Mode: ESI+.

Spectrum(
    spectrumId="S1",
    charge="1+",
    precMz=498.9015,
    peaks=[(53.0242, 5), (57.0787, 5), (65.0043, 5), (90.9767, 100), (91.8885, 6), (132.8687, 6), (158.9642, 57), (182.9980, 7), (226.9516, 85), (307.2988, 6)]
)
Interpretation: Probably not a sample metabolite as such: salt cluster ion, C7H3O10F6Na6+. RT 4.3 min.

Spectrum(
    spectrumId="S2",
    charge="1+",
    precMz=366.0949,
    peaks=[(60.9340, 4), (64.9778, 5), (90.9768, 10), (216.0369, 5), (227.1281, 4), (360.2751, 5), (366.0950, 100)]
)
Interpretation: Composition C18H17NNaO6+; not identified further. This ion alone may not settle the call. RT 4.5 min.

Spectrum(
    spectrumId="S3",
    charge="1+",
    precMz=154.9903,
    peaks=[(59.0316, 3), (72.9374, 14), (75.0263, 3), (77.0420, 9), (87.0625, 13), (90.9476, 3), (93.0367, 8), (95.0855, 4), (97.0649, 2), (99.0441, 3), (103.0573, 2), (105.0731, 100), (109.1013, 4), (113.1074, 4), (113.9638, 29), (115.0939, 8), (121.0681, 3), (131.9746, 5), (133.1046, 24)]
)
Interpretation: Probably not a sample metabolite as such: iron adduct ion, FeC4H7N2O+. RT 4.6 min.

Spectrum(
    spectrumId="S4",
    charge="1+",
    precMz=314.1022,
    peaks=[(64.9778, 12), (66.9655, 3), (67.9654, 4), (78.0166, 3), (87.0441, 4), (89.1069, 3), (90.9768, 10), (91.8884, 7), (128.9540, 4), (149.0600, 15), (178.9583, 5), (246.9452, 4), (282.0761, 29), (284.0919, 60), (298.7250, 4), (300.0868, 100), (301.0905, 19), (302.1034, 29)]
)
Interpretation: Losses from the precursor: CH2O to 284.0919, CH4O to 282.0761. Ranked ion formulas (unconfirmed): C17H16NO5+ (score 0.92, explains 54%). The first would be C17H15NO5 as [M+H]+. If C17H16NO5+: fragments: 300.0868 C16H14NO5+, 284.0919 C16H14NO4+, 282.0761 C16H12NO4+, 149.0600 C9H9O2+. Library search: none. RT 4.6 min.

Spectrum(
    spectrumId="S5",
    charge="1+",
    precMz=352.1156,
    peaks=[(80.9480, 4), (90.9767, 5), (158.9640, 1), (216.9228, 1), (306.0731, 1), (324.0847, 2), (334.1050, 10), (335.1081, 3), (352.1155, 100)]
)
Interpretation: Losses from the precursor: H2O to 334.1050, C2H4 to 324.0847. Composition C18H19NNaO5+; not identified further. This ion alone may not settle the call. RT 4.8 min.

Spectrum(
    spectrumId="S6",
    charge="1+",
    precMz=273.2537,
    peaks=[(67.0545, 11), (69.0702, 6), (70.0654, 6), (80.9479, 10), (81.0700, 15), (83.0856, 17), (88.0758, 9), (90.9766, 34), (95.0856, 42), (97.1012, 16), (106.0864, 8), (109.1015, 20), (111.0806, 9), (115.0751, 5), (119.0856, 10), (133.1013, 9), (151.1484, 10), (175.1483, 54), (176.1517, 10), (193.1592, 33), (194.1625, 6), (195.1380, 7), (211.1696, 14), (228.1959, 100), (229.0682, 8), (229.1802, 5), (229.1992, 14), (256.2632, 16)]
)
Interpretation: Losses from the precursor: C2H7N to 228.1959. Ion formula probably C15H33N2O2+. This spectrum alone may not be enough to confirm it. RT 5.3 min.

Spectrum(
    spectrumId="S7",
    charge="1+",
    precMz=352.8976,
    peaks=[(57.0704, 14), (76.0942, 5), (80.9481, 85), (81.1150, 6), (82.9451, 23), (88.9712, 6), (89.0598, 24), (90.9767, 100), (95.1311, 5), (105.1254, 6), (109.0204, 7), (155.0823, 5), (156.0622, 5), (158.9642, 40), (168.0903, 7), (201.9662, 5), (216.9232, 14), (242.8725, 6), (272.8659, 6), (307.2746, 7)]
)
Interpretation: Likely inorganic or metal-containing ion. RT 5.3 min.

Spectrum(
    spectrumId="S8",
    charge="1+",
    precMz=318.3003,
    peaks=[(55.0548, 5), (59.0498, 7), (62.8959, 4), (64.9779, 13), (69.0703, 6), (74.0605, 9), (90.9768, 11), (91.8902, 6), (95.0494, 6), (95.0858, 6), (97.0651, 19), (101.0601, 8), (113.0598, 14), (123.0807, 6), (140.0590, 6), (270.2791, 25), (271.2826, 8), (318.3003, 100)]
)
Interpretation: Main product ions: 270.2791 C17H36NO+, 113.0598 C6H9O2+, 97.0651 C6H9O+, 74.0605 C3H8NO+. Ion formula probably C18H40NO3+. RT 5.4 min.

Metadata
MS platform: Q Exactive
Study design: Runs include samples, blanks and pooled QC mixes run before, during and after the sequence.
Run type: pooled QC
Method: start of sequence
Project: Laboratory UC Berkeley Metabolomics
Tags: metabolomics, LC/MS
